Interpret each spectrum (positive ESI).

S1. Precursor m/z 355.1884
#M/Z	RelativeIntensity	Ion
81.0701	56	C6H9+
93.0700	27	C7H9+
95.0856	36	C7H11+
99.0441	18	C5H7O2+
105.0699	38	C8H9+
107.0856	36	C8H11+
109.1012	27	C8H13+
119.0856	33	C9H11+
121.1012	32	C9H13+
131.0856	26	C10H11+
133.1012	42	C10H13+
135.1169	32	C10H15+
145.1013	44	C11H13+
147.1169	52	C11H15+
149.1326	19	C11H17+
157.1013	18	C12H13+
159.1170	100	C12H15+
161.1326	65	C12H17+
173.1326	46	C13H17+
175.1483	24	C13H19+
185.1326	30	C14H17+
187.1482	18	C14H19+
199.1481	36	C15H19+
213.1639	45	C16H21+
227.1794	21	C17H23+
241.1952	19	C18H25+
319.2422	18
337.2525	37
ID: Likely formula C20H28O4 ([M+Na]+, ion C20H28NaO4+). Confidence 0.78. tR 269 s.

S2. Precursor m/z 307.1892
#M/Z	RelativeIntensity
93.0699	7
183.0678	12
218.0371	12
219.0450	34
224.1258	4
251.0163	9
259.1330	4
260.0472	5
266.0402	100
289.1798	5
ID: Tentative composition C18H27O4+. This scan alone may not settle the call. Some main peaks are unassigned, so the spectrum may be mixed. tR 269 s.

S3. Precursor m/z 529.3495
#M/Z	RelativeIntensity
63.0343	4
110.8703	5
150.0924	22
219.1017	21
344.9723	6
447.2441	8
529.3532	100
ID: Tentative composition C30H50NaO6+. This scan alone may not settle the call. tR 269 s.

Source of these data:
Organism or sample type: Rattus norvegicus
Acquired on: Q Exactive
Preparation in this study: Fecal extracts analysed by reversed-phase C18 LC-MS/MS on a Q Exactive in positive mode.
Run details: material: feces; setting: chronic disruption of rhythms; treatment: control diet
Project: ONR Primary - Rat - fecal
